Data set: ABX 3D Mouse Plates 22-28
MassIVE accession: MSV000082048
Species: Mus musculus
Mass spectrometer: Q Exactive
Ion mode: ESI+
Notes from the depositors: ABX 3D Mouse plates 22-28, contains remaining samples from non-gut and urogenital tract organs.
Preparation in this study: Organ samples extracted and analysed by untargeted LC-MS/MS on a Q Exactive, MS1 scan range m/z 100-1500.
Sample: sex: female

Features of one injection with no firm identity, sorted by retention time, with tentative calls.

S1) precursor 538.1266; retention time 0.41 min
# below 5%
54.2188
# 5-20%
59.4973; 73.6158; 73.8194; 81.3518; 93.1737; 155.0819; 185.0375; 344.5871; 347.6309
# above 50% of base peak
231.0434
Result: Ion C18H28N5O10S2+, likely [M+H]+ of C18H27N5O10S2; structure open. Class: Carboxylic acids and derivatives. This scan alone may not settle the call.

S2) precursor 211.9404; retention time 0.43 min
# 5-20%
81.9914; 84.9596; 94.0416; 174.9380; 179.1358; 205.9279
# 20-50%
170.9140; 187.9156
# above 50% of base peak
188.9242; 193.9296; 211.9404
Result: Likely inorganic or metal-containing ion.

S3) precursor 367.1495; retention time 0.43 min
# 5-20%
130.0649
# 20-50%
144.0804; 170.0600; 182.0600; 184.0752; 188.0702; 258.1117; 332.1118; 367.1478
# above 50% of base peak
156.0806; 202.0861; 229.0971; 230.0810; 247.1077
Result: Mass differences fit H2O + NH3 to 332.1118. Low-mass fragments fit 156.0806 C11H10N+, 144.0804 C10H10N+, 130.0649 C9H8N+. Ranked ion formulas (unconfirmed): C17H23N2O7+, score 0.86.

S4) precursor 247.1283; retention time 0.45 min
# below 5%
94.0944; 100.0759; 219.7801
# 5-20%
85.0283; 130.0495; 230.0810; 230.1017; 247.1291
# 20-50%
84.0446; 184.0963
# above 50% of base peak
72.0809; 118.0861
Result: Mass differences fit NH3 to 230.1017, C5H7NO3 to 118.0861. Fragment formulas: 184.0963 C9H14NO3+, 130.0495 C5H8NO3+, 118.0861 C5H12NO2+, 85.0283 C4H5O2+, 84.0446 C4H6NO+, 72.0809 C4H10N+. Likely gamma-glutamylvaline, CC(C)C(NC(=O)CCC(N)C(=O)O)C(=O)O (C10H18N2O5, [M+H]+). Class: Carboxylic acids and derivatives.
Ranked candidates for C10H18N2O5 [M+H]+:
- gamma-glutamylvaline, CC(C)C(NC(=O)CCC(N)C(=O)O)C(=O)O 70%
- 2-amino-5-[[(1S)-1-carboxybutyl]amino]-5-oxopentanoic acid, CCCC(NC(=O)CCC(N)C(=O)O)C(=O)O 4%
- not listed 26%

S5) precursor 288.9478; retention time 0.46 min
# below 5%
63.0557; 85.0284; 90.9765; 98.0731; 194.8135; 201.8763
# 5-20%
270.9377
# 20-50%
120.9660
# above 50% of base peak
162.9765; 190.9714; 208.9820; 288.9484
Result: Mass differences fit HPO3 to 208.9820, H3PO4 to 190.9714. Assigned ions: 270.9377 C3H6NaO9P2+, 208.9820 C3H7NaO7P+, 190.9714 C3H5NaO6P+, 162.9765 C2H5NaO5P+. Tentatively 2,3-Bisphosphoglyceric acid, O=C(O)C(COP(=O)(O)O)OP(=O)(O)O (C3H8O10P2, [M+Na]+).
Ranked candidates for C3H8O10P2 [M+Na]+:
- 2,3-Bisphosphoglyceric acid, O=C(O)C(COP(=O)(O)O)OP(=O)(O)O 59%
- 1,3-Bisphosphoglyceric acid, O=C(OP(=O)(O)O)C(O)COP(=O)(O)O 24%
- O=C(O)C(O)COP(=O)(O)OP(=O)(O)O 4%
- phosphono 3-hydroxy-2-phosphonooxypropanoate, O=C(OP(=O)(O)O)C(CO)OP(=O)(O)O 4%
- not listed 9%

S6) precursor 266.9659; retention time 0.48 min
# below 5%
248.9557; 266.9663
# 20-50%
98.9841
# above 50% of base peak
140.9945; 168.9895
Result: Mass differences fit H3PO4 to 168.9895. Assigned ions: 168.9895 C3H6O6P+, 140.9945 C2H6O5P+. Likely 2,3-Bisphosphoglyceric acid, O=C(O)C(COP(=O)(O)O)OP(=O)(O)O (C3H8O10P2, [M+H]+).
Ranked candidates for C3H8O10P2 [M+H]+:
- 2,3-Bisphosphoglyceric acid, O=C(O)C(COP(=O)(O)O)OP(=O)(O)O 77%
- 1,3-Bisphosphoglyceric acid, O=C(OP(=O)(O)O)C(O)COP(=O)(O)O 9%
- (1,2-dihydroxy-3-oxo-3-phosphonooxypropyl)phosphonic acid, O=C(OP(=O)(O)O)C(O)C(O)P(=O)(O)O 3%
- not listed 11%

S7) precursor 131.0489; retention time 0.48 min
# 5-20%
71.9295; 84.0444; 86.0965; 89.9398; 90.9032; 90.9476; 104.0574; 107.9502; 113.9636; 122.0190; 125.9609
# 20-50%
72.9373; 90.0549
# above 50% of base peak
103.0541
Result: Mass differences fit CO to 103.0541. Ion formula C9H7O+; adduct and structure open. Some main peaks are unassigned, so the spectrum may be mixed.

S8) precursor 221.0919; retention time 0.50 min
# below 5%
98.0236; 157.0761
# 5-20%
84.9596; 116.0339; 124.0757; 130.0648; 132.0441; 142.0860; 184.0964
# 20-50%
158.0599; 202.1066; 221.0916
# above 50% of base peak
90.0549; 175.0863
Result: Mass differences fit CH2O2 to 175.0863. Fragments: 175.0863 C10H11N2O+, 158.0599 C10H8NO+, 90.0549 C3H8NO2+. Tentatively Oxindolylalanine, NC(CC1C(=O)Nc2ccccc21)C(=O)O (C11H12N2O3, [M+H]+).
Ranked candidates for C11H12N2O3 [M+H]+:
- Oxindolylalanine, NC(CC1C(=O)Nc2ccccc21)C(=O)O 56%
- 2-(3-amino-2-oxo-3,4-dihydro-1H-quinolin-4-yl)acetic acid, NC1C(=O)Nc2ccccc2C1CC(=O)O 4%
- 2-amino-3-(3-hydroxyindol-3-yl)propanoic acid, NC(CC1(O)C=Nc2ccccc21)C(=O)O 4%
- O=C(O)C1CC2(O)c3ccccc3NC2N1 4%
- not listed 32%
